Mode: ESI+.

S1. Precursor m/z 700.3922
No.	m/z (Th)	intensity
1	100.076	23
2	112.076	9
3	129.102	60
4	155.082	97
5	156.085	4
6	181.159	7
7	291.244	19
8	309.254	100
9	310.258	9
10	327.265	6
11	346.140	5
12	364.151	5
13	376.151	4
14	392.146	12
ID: Ion C36H54N5O9+, likely [M+H]+ of C36H53N5O9; structure open. Elutes at 455 s.
Peak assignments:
  100.076 C5H10NO+
  112.076 C6H10NO+
  129.102 C6H13N2O+
  155.082 C7H11N2O2+
  181.159 C12H21O+
  291.244 C18H31N2O+
  309.254 C18H33N2O2+
  327.265 C18H35N2O3+
  346.140 C17H20N3O5+
  364.151 C17H22N3O6+
  392.146 C18H22N3O7+

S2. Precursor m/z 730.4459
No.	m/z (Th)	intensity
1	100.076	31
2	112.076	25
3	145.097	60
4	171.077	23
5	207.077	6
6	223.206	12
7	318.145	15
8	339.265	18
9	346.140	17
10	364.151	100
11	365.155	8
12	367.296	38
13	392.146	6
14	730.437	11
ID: By mass alone: 171.077 C7H11N2O3+, 145.097 C6H13N2O2+, 112.076 C6H10NO+, 100.076 C5H10NO+. No confident formula. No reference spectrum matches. Elutes at 457 s.

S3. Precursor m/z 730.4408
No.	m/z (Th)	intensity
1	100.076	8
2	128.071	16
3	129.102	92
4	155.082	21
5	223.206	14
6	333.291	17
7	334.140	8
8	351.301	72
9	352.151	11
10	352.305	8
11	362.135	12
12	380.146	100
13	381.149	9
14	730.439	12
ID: Ion C38H60N5O9+, likely [M+H]+ of C38H59N5O9; structure open. Elutes at 460 s.
Peak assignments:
  100.076 C5H10NO+
  128.071 C6H10NO2+
  129.102 C6H13N2O+
  155.082 C7H11N2O2+
  223.206 C15H27O+
  333.291 C21H37N2O+
  334.140 C16H20N3O5+
  351.301 C21H39N2O2+
  352.151 C16H22N3O6+
  362.135 C17H20N3O6+
  380.146 C17H22N3O7+
  730.439 precursor

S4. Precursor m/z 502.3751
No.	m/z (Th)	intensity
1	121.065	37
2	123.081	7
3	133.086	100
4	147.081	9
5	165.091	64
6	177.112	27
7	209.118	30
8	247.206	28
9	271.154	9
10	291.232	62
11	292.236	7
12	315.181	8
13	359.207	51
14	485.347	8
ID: [M+NH4]+ of C27H48O7; a weak lead is CCCCCCCCCc1ccc(OCCOCCOCCOCCOCCOCCO)cc1 or something close to it. Class: Benzene and substituted derivatives. Elutes at 462 s.
Peak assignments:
  121.065 C8H9O+
  123.081 C8H11O+
  147.081 C10H11O+
  165.091 C10H13O2+
  209.118 C12H17O3+
  247.206 C17H27O+
  271.154 C14H23O5+
  315.181 C16H27O6+
  359.207 C18H31O7+
  485.347 C27H49O7+
Ranked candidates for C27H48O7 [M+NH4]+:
  CCCCCCCCCc1ccc(OCCOCCOCCOCCOCCOCCO)cc1: 37%
  CCCCCCC(C)(C)c1ccc(OCCOCCOCCOCCOCCOCCO)cc1: 29%
  CCC(C)CCC(CC)c1ccc(OCCOCCOCCOCCOCCOCCO)cc1: 4%
  something else: 30%

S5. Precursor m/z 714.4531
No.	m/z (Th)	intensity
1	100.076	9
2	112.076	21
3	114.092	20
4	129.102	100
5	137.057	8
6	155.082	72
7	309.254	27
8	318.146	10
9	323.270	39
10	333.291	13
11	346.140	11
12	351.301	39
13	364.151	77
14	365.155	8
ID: By mass alone: 155.082 C7H11N2O2+, 129.102 C6H13N2O+, 114.092 C6H12NO+, 112.076 C6H10NO+, 100.076 C5H10NO+. No confident formula. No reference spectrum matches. Elutes at 465 s.

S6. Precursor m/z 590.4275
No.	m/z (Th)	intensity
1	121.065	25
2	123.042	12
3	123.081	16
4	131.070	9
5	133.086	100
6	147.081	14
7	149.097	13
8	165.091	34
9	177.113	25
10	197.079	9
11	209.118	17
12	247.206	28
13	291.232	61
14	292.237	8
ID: [M+NH4]+ of C31H56O9; a weak lead is CCCCCCCCCc1ccc(OCCOCCOCCOCCOCCOCCOCCOCCO)cc1 or something close to it. Elutes at 465 s.
Peak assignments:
  121.065 C8H9O+
  123.081 C8H11O+
  131.070 C6H11O3+
  147.081 C10H11O+
  149.097 C10H13O+
  165.091 C10H13O2+
  209.118 C12H17O3+
  247.206 C17H27O+
  291.232 C19H31O2+
Ranked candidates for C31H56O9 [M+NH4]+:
  CCCCCCCCCc1ccc(OCCOCCOCCOCCOCCOCCOCCOCCO)cc1: 32%
  CCCCCCC(C)(C)c1ccc(OCCOCCOCCOCCOCCOCCOCCOCCO)cc1: 6%
  CCC(C)CCC(CC)c1ccc(OCCOCCOCCOCCOCCOCCOCCOCCO)cc1: 4%
  CCCCC(CCCC)c1ccc(OCCOCCOCCOCCOCCOCCOCCOCCO)cc1: 4%
  CCCCCC(C)(CC)c1ccc(OCCOCCOCCOCCOCCOCCOCCOCCO)cc1: 3%
  something else: 51%

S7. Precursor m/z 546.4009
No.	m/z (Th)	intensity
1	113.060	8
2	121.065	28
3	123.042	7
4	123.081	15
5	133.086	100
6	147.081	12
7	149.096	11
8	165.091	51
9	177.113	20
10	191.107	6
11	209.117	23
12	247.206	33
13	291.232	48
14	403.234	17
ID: [M+NH4]+ of C29H52O8; a weak lead is CCCCCCCCCc1ccc(OCCOCCOCCOCCOCCOCCOCCO)cc1 or something close to it. Elutes at 466 s.
Peak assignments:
  113.060 C6H9O2+
  121.065 C8H9O+
  123.081 C8H11O+
  147.081 C10H11O+
  149.096 C10H13O+
  165.091 C10H13O2+
  191.107 C12H15O2+
  209.117 C12H17O3+
  247.206 C17H27O+
  291.232 C19H31O2+
  403.234 C20H35O8+
Ranked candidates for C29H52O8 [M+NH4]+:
  CCCCCCCCCc1ccc(OCCOCCOCCOCCOCCOCCOCCO)cc1: 21%
  CCCCCCC(C)(C)c1ccc(OCCOCCOCCOCCOCCOCCOCCO)cc1: 17%
  something else: 62%

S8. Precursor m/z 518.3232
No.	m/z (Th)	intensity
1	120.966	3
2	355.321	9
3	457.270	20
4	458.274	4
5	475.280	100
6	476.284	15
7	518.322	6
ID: A weak lead: LPE 19:0, C24H50NO7P, [M+Na]+. Elutes at 467 s.
Peak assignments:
  355.321 C22H43O3+
  457.270 C22H43NaO6P+
  475.280 C22H45NaO7P+
  518.322 precursor

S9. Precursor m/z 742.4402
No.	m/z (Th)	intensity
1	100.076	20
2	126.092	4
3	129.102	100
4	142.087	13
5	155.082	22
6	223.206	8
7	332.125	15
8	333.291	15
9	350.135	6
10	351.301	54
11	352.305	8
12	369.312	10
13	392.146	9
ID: Likely Nocardimicin C, CCCCCCCCCCCC(OC(=O)C(CCCCN(O)C(C)=O)NC(=O)c1coc(-c2ccccc2O)n1)C(C)C(=O)NC1CCCCNC1=O or a close isomer (C39H59N5O9, [M+H]+). Elutes at 475 s.
Peak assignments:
  100.076 C5H10NO+
  129.102 C6H13N2O+
  142.087 C7H12NO2+
  155.082 C7H11N2O2+
  223.206 C15H27O+
  332.125 C16H18N3O5+
  333.291 C21H37N2O+
  350.135 C16H20N3O6+
  351.301 C21H39N2O2+
  369.312 C21H41N2O3+
  392.146 C18H22N3O7+
Ranked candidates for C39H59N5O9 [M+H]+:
  Nocardimicin C, CCCCCCCCCCCC(OC(=O)C(CCCCN(O)C(C)=O)NC(=O)c1coc(-c2ccccc2O)n1)C(C)C(=O)NC1CCCCNC1=O: 70%
  something else: 30%

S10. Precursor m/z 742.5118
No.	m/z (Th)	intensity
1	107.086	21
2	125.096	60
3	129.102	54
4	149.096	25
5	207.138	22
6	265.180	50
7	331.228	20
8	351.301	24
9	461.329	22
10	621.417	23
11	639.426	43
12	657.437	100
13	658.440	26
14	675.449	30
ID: Tentatively Nigericin, COC1CC(CC2CCC(C)C(C(C)C(=O)O)O2)OC2(OC(C)(C3CCC(C)(C4OC(C5OC(O)(CO)C(C)CC5C)CC4C)O3)CC2C)C1C (C40H68O11, [M+NH4]+). Elutes at 482 s.
Peak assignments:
  107.086 C8H11+
  125.096 C8H13O+
  149.096 C10H13O+
  207.138 C13H19O2+
  265.180 C16H25O3+
  331.228 C21H31O3+
  461.329 C28H45O5+
  639.426 C39H59O7+
  657.437 C39H61O8+
  675.449 C39H63O9+
Ranked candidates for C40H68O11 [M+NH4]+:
  Nigericin, COC1CC(CC2CCC(C)C(C(C)C(=O)O)O2)OC2(OC(C)(C3CCC(C)(C4OC(C5OC(O)(CO)C(C)CC5C)CC4C)O3)CC2C)C1C: 51%
  Abierixin, COC1CC(CC(O)CCC(C)C=C(C)C(=O)O)OC2(OC(C)(C3CCC(C)(C4OC(C5OC(O)(CO)C(C)CC5C)CC4C)O3)CC2C)C1C: 14%
  something else: 35%

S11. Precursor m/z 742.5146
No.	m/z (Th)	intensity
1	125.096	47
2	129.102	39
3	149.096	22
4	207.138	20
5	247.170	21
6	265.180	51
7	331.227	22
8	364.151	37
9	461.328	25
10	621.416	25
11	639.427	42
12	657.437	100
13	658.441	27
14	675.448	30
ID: Tentatively Nigericin, COC1CC(CC2CCC(C)C(C(C)C(=O)O)O2)OC2(OC(C)(C3CCC(C)(C4OC(C5OC(O)(CO)C(C)CC5C)CC4C)O3)CC2C)C1C (C40H68O11, [M+NH4]+). Elutes at 484 s.
Peak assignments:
  125.096 C8H13O+
  149.096 C10H13O+
  207.138 C13H19O2+
  247.170 C16H23O2+
  265.180 C16H25O3+
  331.227 C21H31O3+
  364.151 C19H24O7+•
  461.328 C28H45O5+
  639.427 C39H59O7+
  657.437 C39H61O8+
  675.448 C39H63O9+
Ranked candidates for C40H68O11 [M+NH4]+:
  Nigericin, COC1CC(CC2CCC(C)C(C(C)C(=O)O)O2)OC2(OC(C)(C3CCC(C)(C4OC(C5OC(O)(CO)C(C)CC5C)CC4C)O3)CC2C)C1C: 52%
  Abierixin, COC1CC(CC(O)CCC(C)C=C(C)C(=O)O)OC2(OC(C)(C3CCC(C)(C4OC(C5OC(O)(CO)C(C)CC5C)CC4C)O3)CC2C)C1C: 14%
  something else: 34%

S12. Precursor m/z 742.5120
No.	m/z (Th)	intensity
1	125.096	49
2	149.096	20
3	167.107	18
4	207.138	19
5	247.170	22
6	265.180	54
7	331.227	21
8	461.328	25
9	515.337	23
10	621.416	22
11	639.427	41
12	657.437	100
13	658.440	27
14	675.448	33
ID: Tentatively Nigericin, COC1CC(CC2CCC(C)C(C(C)C(=O)O)O2)OC2(OC(C)(C3CCC(C)(C4OC(C5OC(O)(CO)C(C)CC5C)CC4C)O3)CC2C)C1C (C40H68O11, [M+NH4]+). Elutes at 485 s.
Peak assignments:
  125.096 C8H13O+
  149.096 C10H13O+
  167.107 C10H15O2+
  207.138 C13H19O2+
  247.170 C16H23O2+
  265.180 C16H25O3+
  331.227 C21H31O3+
  461.328 C28H45O5+
  639.427 C39H59O7+
  657.437 C39H61O8+
  675.448 C39H63O9+
Ranked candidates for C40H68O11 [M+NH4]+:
  Nigericin, COC1CC(CC2CCC(C)C(C(C)C(=O)O)O2)OC2(OC(C)(C3CCC(C)(C4OC(C5OC(O)(CO)C(C)CC5C)CC4C)O3)CC2C)C1C: 53%
  Abierixin, COC1CC(CC(O)CCC(C)C=C(C)C(=O)O)OC2(OC(C)(C3CCC(C)(C4OC(C5OC(O)(CO)C(C)CC5C)CC4C)O3)CC2C)C1C: 14%
  something else: 33%

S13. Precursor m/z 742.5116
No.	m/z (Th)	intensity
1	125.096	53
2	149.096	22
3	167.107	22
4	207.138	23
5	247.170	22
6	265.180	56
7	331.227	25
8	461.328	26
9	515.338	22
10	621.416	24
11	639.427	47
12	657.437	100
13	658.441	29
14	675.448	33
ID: Tentatively Nigericin, COC1CC(CC2CCC(C)C(C(C)C(=O)O)O2)OC2(OC(C)(C3CCC(C)(C4OC(C5OC(O)(CO)C(C)CC5C)CC4C)O3)CC2C)C1C (C40H68O11, [M+NH4]+). Elutes at 491 s.
Peak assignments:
  125.096 C8H13O+
  149.096 C10H13O+
  167.107 C10H15O2+
  207.138 C13H19O2+
  247.170 C16H23O2+
  265.180 C16H25O3+
  331.227 C21H31O3+
  461.328 C28H45O5+
  639.427 C39H59O7+
  657.437 C39H61O8+
  675.448 C39H63O9+
Ranked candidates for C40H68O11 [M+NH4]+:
  Nigericin, COC1CC(CC2CCC(C)C(C(C)C(=O)O)O2)OC2(OC(C)(C3CCC(C)(C4OC(C5OC(O)(CO)C(C)CC5C)CC4C)O3)CC2C)C1C: 53%
  Abierixin, COC1CC(CC(O)CCC(C)C=C(C)C(=O)O)OC2(OC(C)(C3CCC(C)(C4OC(C5OC(O)(CO)C(C)CC5C)CC4C)O3)CC2C)C1C: 14%
  something else: 33%

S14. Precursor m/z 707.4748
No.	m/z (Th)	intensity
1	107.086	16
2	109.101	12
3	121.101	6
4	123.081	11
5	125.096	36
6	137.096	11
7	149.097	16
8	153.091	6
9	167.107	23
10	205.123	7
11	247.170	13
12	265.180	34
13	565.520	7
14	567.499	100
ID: The ion is C40H67O10+. Elutes at 491 s.
Peak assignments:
  107.086 C8H11+
  109.101 C8H13+
  121.101 C9H13+
  123.081 C8H11O+
  125.096 C8H13O+
  137.096 C9H13O+
  149.097 C10H13O+
  153.091 C9H13O2+
  167.107 C10H15O2+
  205.123 C13H17O2+
  247.170 C16H23O2+
  265.180 C16H25O3+
Ranked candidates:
  Nigericin, COC1CC(CC2CCC(C)C(C(C)C(=O)O)O2)OC2(OC(C)(C3CCC(C)(C4OC(C5OC(O)(CO)C(C)CC5C)CC4C)O3)CC2C)C1C as [M+H-H2O]+: 20%
  COC1CC(CC2CCC(C)C(C(C)C(=O)O)O2)OC2(OC(C)(C3CCC(C)(C4OC(C5OC(C=O)C(C)CC5C)CC4C)O3)CC2C)C1C as [M+H]+: 8%
  Abierixin, COC1CC(CC(O)CCC(C)C=C(C)C(=O)O)OC2(OC(C)(C3CCC(C)(C4OC(C5OC(O)(CO)C(C)CC5C)CC4C)O3)CC2C)C1C as [M+H-H2O]+: 6%
  something else: 66%

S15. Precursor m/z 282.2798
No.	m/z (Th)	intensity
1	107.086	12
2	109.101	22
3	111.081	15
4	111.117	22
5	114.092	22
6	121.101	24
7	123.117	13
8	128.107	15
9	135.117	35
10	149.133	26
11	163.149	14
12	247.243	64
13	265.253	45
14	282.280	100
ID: A weak lead: FA 18:1 amide, C18H35NO, [M+H]+. Elutes at 493 s.
Peak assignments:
  107.086 C8H11+
  109.101 C8H13+
  111.081 C7H11O+
  111.117 C8H15+
  114.092 C6H12NO+
  121.101 C9H13+
  123.117 C9H15+
  128.107 C7H14NO+
  135.117 C10H15+
  149.133 C11H17+
  247.243 C18H31+
  265.253 C18H33O+
  282.280 precursor

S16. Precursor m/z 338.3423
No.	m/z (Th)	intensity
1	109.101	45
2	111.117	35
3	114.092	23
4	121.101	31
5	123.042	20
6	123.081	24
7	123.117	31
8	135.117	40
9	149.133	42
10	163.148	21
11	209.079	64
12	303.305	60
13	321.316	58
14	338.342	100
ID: A weak lead: FA 22:1 amide, C22H43NO, [M+H]+. Elutes at 493 s.
Peak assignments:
  109.101 C8H13+
  111.117 C8H15+
  114.092 C6H12NO+
  121.101 C9H13+
  123.081 C8H11O+
  123.117 C9H15+
  135.117 C10H15+
  149.133 C11H17+
  163.148 C12H19+
  303.305 C22H39+
  321.316 C22H41O+
  338.342 precursor

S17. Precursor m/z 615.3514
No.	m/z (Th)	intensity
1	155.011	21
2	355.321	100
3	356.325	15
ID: A weak lead: LPI 19:0, C28H55O12P, [M+H]+. Elutes at 497 s.
Peak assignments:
  155.011 C3H8O5P+
  355.321 C22H43O3+

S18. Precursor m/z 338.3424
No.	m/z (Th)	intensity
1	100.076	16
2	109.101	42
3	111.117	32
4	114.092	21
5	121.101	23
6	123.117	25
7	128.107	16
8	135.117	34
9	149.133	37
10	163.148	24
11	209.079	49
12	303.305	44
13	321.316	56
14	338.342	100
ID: A weak lead: FA 22:1 amide, C22H43NO, [M+H]+. Elutes at 499 s.
Peak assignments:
  100.076 C5H10NO+
  109.101 C8H13+
  111.117 C8H15+
  114.092 C6H12NO+
  121.101 C9H13+
  123.117 C9H15+
  128.107 C7H14NO+
  135.117 C10H15+
  149.133 C11H17+
  163.148 C12H19+
  303.305 C22H39+
  321.316 C22H41O+
  338.342 precursor

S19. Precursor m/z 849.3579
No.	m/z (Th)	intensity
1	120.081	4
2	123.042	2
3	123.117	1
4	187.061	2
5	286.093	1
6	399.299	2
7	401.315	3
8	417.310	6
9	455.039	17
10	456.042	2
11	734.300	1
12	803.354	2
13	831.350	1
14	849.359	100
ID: By mass alone: 123.117 C9H15+, 120.081 C8H10N+. Often a marker: 120.081 (phenylalanine immonium); isomers are possible. No confident formula. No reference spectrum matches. Elutes at 505 s.

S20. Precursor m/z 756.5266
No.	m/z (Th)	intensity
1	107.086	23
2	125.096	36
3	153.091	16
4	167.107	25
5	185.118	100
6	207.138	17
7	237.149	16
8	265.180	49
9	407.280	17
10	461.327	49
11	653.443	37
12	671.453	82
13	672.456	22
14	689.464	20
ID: [M+NH4]+ of C41H70O11; a weak lead is COCC1(O)OC(C2CC(C)C(C3(C)CCC(C4(C)CC(C)C5(OC(CC6CCC(C)C(C(C)C(=O)O)O6)CC(OC)C5C)O4)O3)O2)C(C)CC1C or something close to it. Elutes at 516 s.
Peak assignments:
  107.086 C8H11+
  125.096 C8H13O+
  153.091 C9H13O2+
  167.107 C10H15O2+
  185.118 C10H17O3+
  207.138 C13H19O2+
  237.149 C14H21O3+
  265.180 C16H25O3+
  407.280 C24H39O5+
  461.327 C28H45O5+
  653.443 C40H61O7+
  671.453 C40H63O8+
  689.464 C40H65O9+
Ranked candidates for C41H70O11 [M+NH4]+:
  COC(=O)C(C)C1OC(CC2CC(OC)C(C)C3(O2)OC(C)(C2CCC(C)(C4OC(C5OC(O)(CO)C(C)CC5C)CC4C)O2)CC3C)CCC1C (in silico): 6%
  COC1CC(CC2CCC(C)C(C(C)C(=O)O)O2)OC2(OC(C)(C3CCC(C)(C4OC(C5OC(CO)(OC)C(C)CC5C)CC4C)O3)CC2C)C1C: 5%
  COCC1(O)OC(C2CC(C)C(C3(C)CCC(C4(C)CC(C)C5(OC(CC6CCC(C)C(C(C)C(=O)O)O6)CC(OC)C5C)O4)O3)O2)C(C)CC1C: 4%
  something else: 85%

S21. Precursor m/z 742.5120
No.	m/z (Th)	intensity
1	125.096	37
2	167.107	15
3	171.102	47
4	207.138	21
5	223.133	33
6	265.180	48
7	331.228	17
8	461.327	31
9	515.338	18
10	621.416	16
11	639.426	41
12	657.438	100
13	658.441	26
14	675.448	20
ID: Tentatively Nigericin, COC1CC(CC2CCC(C)C(C(C)C(=O)O)O2)OC2(OC(C)(C3CCC(C)(C4OC(C5OC(O)(CO)C(C)CC5C)CC4C)O3)CC2C)C1C (C40H68O11, [M+NH4]+). Elutes at 519 s.
Peak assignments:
  125.096 C8H13O+
  167.107 C10H15O2+
  171.102 C9H15O3+
  207.138 C13H19O2+
  223.133 C13H19O3+
  265.180 C16H25O3+
  331.228 C21H31O3+
  461.327 C28H45O5+
  639.426 C39H59O7+
  657.438 C39H61O8+
  675.448 C39H63O9+
Ranked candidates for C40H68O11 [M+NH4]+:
  Nigericin, COC1CC(CC2CCC(C)C(C(C)C(=O)O)O2)OC2(OC(C)(C3CCC(C)(C4OC(C5OC(O)(CO)C(C)CC5C)CC4C)O3)CC2C)C1C: 53%
  Abierixin, COC1CC(CC(O)CCC(C)C=C(C)C(=O)O)OC2(OC(C)(C3CCC(C)(C4OC(C5OC(O)(CO)C(C)CC5C)CC4C)O3)CC2C)C1C: 14%
  something else: 33%

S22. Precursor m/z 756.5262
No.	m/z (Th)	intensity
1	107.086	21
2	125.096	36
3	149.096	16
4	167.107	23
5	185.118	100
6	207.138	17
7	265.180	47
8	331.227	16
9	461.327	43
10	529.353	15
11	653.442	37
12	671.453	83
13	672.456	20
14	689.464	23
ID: [M+NH4]+ of C41H70O11; a weak lead is COCC1(O)OC(C2CC(C)C(C3(C)CCC(C4(C)CC(C)C5(OC(CC6CCC(C)C(C(C)C(=O)O)O6)CC(OC)C5C)O4)O3)O2)C(C)CC1C or something close to it. Elutes at 521 s.
Peak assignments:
  107.086 C8H11+
  125.096 C8H13O+
  149.096 C10H13O+
  167.107 C10H15O2+
  185.118 C10H17O3+
  207.138 C13H19O2+
  265.180 C16H25O3+
  331.227 C21H31O3+
  461.327 C28H45O5+
  653.442 C40H61O7+
  671.453 C40H63O8+
  689.464 C40H65O9+
Ranked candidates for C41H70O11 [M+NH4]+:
  COC(=O)C(C)C1OC(CC2CC(OC)C(C)C3(O2)OC(C)(C2CCC(C)(C4OC(C5OC(O)(CO)C(C)CC5C)CC4C)O2)CC3C)CCC1C (in silico): 6%
  COC1CC(CC2CCC(C)C(C(C)C(=O)O)O2)OC2(OC(C)(C3CCC(C)(C4OC(C5OC(CO)(OC)C(C)CC5C)CC4C)O3)CC2C)C1C: 5%
  COCC1(O)OC(C2CC(C)C(C3(C)CCC(C4(C)CC(C)C5(OC(CC6CCC(C)C(C(C)C(=O)O)O6)CC(OC)C5C)O4)O3)O2)C(C)CC1C: 4%
  something else: 85%

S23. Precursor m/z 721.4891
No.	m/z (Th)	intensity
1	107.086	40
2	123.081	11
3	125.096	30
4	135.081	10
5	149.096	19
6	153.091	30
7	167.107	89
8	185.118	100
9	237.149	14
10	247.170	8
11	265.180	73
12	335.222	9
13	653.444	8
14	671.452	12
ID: Ion C41H69O10+, likely [M+H]+ of C41H68O10; structure open. Elutes at 523 s.
Peak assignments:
  107.086 C8H11+
  123.081 C8H11O+
  125.096 C8H13O+
  135.081 C9H11O+
  149.096 C10H13O+
  153.091 C9H13O2+
  167.107 C10H15O2+
  185.118 C10H17O3+
  237.149 C14H21O3+
  247.170 C16H23O2+
  265.180 C16H25O3+
  335.222 C20H31O4+
  653.444 C40H61O7+
  671.452 C40H63O8+
Ranked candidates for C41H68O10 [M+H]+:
  COC(=O)C(C)C1OC(CC2CC(OC)C(C)C3(O2)OC(C)(C2CCC(C)(C4OC(C5OC(C=O)C(C)CC5C)CC4C)O2)CC3C)CCC1C (in silico): 10%
  something else: 90%

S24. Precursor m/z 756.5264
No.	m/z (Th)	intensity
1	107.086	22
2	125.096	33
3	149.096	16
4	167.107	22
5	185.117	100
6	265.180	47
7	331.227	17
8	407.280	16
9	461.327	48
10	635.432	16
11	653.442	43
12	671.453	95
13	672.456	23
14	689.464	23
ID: [M+NH4]+ of C41H70O11; a weak lead is COCC1(O)OC(C2CC(C)C(C3(C)CCC(C4(C)CC(C)C5(OC(CC6CCC(C)C(C(C)C(=O)O)O6)CC(OC)C5C)O4)O3)O2)C(C)CC1C or something close to it. Elutes at 526 s.
Peak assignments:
  107.086 C8H11+
  125.096 C8H13O+
  149.096 C10H13O+
  167.107 C10H15O2+
  185.117 C10H17O3+
  265.180 C16H25O3+
  331.227 C21H31O3+
  407.280 C24H39O5+
  461.327 C28H45O5+
  653.442 C40H61O7+
  671.453 C40H63O8+
  689.464 C40H65O9+
Ranked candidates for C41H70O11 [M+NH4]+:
  COC(=O)C(C)C1OC(CC2CC(OC)C(C)C3(O2)OC(C)(C2CCC(C)(C4OC(C5OC(O)(CO)C(C)CC5C)CC4C)O2)CC3C)CCC1C (in silico): 6%
  COC1CC(CC2CCC(C)C(C(C)C(=O)O)O2)OC2(OC(C)(C3CCC(C)(C4OC(C5OC(CO)(OC)C(C)CC5C)CC4C)O3)CC2C)C1C: 5%
  COCC1(O)OC(C2CC(C)C(C3(C)CCC(C4(C)CC(C)C5(OC(CC6CCC(C)C(C(C)C(=O)O)O6)CC(OC)C5C)O4)O3)O2)C(C)CC1C: 4%
  something else: 85%

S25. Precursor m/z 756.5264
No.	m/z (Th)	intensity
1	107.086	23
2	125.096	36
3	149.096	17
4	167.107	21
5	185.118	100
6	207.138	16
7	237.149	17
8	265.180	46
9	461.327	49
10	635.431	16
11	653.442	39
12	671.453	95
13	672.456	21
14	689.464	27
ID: [M+NH4]+ of C41H70O11; a weak lead is COCC1(O)OC(C2CC(C)C(C3(C)CCC(C4(C)CC(C)C5(OC(CC6CCC(C)C(C(C)C(=O)O)O6)CC(OC)C5C)O4)O3)O2)C(C)CC1C or something close to it. Elutes at 531 s.
Peak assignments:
  107.086 C8H11+
  125.096 C8H13O+
  149.096 C10H13O+
  167.107 C10H15O2+
  185.118 C10H17O3+
  207.138 C13H19O2+
  237.149 C14H21O3+
  265.180 C16H25O3+
  461.327 C28H45O5+
  653.442 C40H61O7+
  671.453 C40H63O8+
  689.464 C40H65O9+
Ranked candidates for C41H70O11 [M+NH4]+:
  COC(=O)C(C)C1OC(CC2CC(OC)C(C)C3(O2)OC(C)(C2CCC(C)(C4OC(C5OC(O)(CO)C(C)CC5C)CC4C)O2)CC3C)CCC1C (in silico): 6%
  COC1CC(CC2CCC(C)C(C(C)C(=O)O)O2)OC2(OC(C)(C3CCC(C)(C4OC(C5OC(CO)(OC)C(C)CC5C)CC4C)O3)CC2C)C1C: 5%
  COCC1(O)OC(C2CC(C)C(C3(C)CCC(C4(C)CC(C)C5(OC(CC6CCC(C)C(C(C)C(=O)O)O6)CC(OC)C5C)O4)O3)O2)C(C)CC1C: 4%
  something else: 85%

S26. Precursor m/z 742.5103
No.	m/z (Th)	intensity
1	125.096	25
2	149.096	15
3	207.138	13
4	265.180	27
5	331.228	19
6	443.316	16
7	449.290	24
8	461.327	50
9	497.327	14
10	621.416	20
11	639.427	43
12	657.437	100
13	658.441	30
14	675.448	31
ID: Tentatively Nigericin, COC1CC(CC2CCC(C)C(C(C)C(=O)O)O2)OC2(OC(C)(C3CCC(C)(C4OC(C5OC(O)(CO)C(C)CC5C)CC4C)O3)CC2C)C1C (C40H68O11, [M+NH4]+). Elutes at 534 s.
Peak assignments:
  125.096 C8H13O+
  149.096 C10H13O+
  207.138 C13H19O2+
  265.180 C16H25O3+
  331.228 C21H31O3+
  449.290 C26H41O6+
  461.327 C28H45O5+
  639.427 C39H59O7+
  657.437 C39H61O8+
  675.448 C39H63O9+
Ranked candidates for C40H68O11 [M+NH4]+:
  Nigericin, COC1CC(CC2CCC(C)C(C(C)C(=O)O)O2)OC2(OC(C)(C3CCC(C)(C4OC(C5OC(O)(CO)C(C)CC5C)CC4C)O3)CC2C)C1C: 54%
  Abierixin, COC1CC(CC(O)CCC(C)C=C(C)C(=O)O)OC2(OC(C)(C3CCC(C)(C4OC(C5OC(O)(CO)C(C)CC5C)CC4C)O3)CC2C)C1C: 14%
  something else: 32%

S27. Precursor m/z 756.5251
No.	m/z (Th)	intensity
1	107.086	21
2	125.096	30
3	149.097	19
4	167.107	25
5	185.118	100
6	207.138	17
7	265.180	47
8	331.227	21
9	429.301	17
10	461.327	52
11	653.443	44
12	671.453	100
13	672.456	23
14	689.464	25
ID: [M+NH4]+ of C41H70O11; a weak lead is COCC1(O)OC(C2CC(C)C(C3(C)CCC(C4(C)CC(C)C5(OC(CC6CCC(C)C(C(C)C(=O)O)O6)CC(OC)C5C)O4)O3)O2)C(C)CC1C or something close to it. Elutes at 536 s.
Peak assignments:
  107.086 C8H11+
  125.096 C8H13O+
  149.097 C10H13O+
  167.107 C10H15O2+
  185.118 C10H17O3+
  207.138 C13H19O2+
  265.180 C16H25O3+
  331.227 C21H31O3+
  461.327 C28H45O5+
  653.443 C40H61O7+
  671.453 C40H63O8+
  689.464 C40H65O9+
Ranked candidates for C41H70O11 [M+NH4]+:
  COC(=O)C(C)C1OC(CC2CC(OC)C(C)C3(O2)OC(C)(C2CCC(C)(C4OC(C5OC(O)(CO)C(C)CC5C)CC4C)O2)CC3C)CCC1C (in silico): 6%
  COC1CC(CC2CCC(C)C(C(C)C(=O)O)O2)OC2(OC(C)(C3CCC(C)(C4OC(C5OC(CO)(OC)C(C)CC5C)CC4C)O3)CC2C)C1C: 5%
  COCC1(O)OC(C2CC(C)C(C3(C)CCC(C4(C)CC(C)C5(OC(CC6CCC(C)C(C(C)C(=O)O)O6)CC(OC)C5C)O4)O3)O2)C(C)CC1C: 4%
  something else: 85%

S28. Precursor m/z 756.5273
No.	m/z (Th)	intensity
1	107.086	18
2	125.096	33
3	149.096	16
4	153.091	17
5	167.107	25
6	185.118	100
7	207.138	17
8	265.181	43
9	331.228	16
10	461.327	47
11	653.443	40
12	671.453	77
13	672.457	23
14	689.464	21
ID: [M+NH4]+ of C41H70O11; a weak lead is COCC1(O)OC(C2CC(C)C(C3(C)CCC(C4(C)CC(C)C5(OC(CC6CCC(C)C(C(C)C(=O)O)O6)CC(OC)C5C)O4)O3)O2)C(C)CC1C or something close to it. Elutes at 537 s.
Peak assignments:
  107.086 C8H11+
  125.096 C8H13O+
  149.096 C10H13O+
  153.091 C9H13O2+
  167.107 C10H15O2+
  185.118 C10H17O3+
  207.138 C13H19O2+
  265.181 C16H25O3+
  331.228 C21H31O3+
  461.327 C28H45O5+
  653.443 C40H61O7+
  671.453 C40H63O8+
  689.464 C40H65O9+
Ranked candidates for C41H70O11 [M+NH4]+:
  COC(=O)C(C)C1OC(CC2CC(OC)C(C)C3(O2)OC(C)(C2CCC(C)(C4OC(C5OC(O)(CO)C(C)CC5C)CC4C)O2)CC3C)CCC1C (in silico): 6%
  COC1CC(CC2CCC(C)C(C(C)C(=O)O)O2)OC2(OC(C)(C3CCC(C)(C4OC(C5OC(CO)(OC)C(C)CC5C)CC4C)O3)CC2C)C1C: 5%
  COCC1(O)OC(C2CC(C)C(C3(C)CCC(C4(C)CC(C)C5(OC(CC6CCC(C)C(C(C)C(=O)O)O6)CC(OC)C5C)O4)O3)O2)C(C)CC1C: 4%
  something else: 85%

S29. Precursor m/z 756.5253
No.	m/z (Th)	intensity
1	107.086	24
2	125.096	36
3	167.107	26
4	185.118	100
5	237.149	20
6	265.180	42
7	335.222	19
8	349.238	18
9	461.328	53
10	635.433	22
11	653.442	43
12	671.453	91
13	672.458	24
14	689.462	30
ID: [M+NH4]+ of C41H70O11; a weak lead is COCC1(O)OC(C2CC(C)C(C3(C)CCC(C4(C)CC(C)C5(OC(CC6CCC(C)C(C(C)C(=O)O)O6)CC(OC)C5C)O4)O3)O2)C(C)CC1C or something close to it. Elutes at 538 s.
Peak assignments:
  107.086 C8H11+
  125.096 C8H13O+
  167.107 C10H15O2+
  185.118 C10H17O3+
  237.149 C14H21O3+
  265.180 C16H25O3+
  335.222 C20H31O4+
  349.238 C21H33O4+
  461.328 C28H45O5+
  653.442 C40H61O7+
  671.453 C40H63O8+
  689.462 C40H65O9+
Ranked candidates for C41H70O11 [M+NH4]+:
  COC(=O)C(C)C1OC(CC2CC(OC)C(C)C3(O2)OC(C)(C2CCC(C)(C4OC(C5OC(O)(CO)C(C)CC5C)CC4C)O2)CC3C)CCC1C (in silico): 6%
  COC1CC(CC2CCC(C)C(C(C)C(=O)O)O2)OC2(OC(C)(C3CCC(C)(C4OC(C5OC(CO)(OC)C(C)CC5C)CC4C)O3)CC2C)C1C: 5%
  COCC1(O)OC(C2CC(C)C(C3(C)CCC(C4(C)CC(C)C5(OC(CC6CCC(C)C(C(C)C(=O)O)O6)CC(OC)C5C)O4)O3)O2)C(C)CC1C: 4%
  something else: 85%

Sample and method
Instrument: Q Exactive
Preparation in this study: Strains grown 14 days at 28 C on solid ISP-2 in 96-deep-well plates, extracted with methanol by sonication, dried, redissolved in 50% methanol. Kinetex C18 UHPLC, Q Exactive, positive mode DDA.
Run details: method: C18 reversed phase, positive mode DDA, Q Exactive; run type: pooled QC
Study: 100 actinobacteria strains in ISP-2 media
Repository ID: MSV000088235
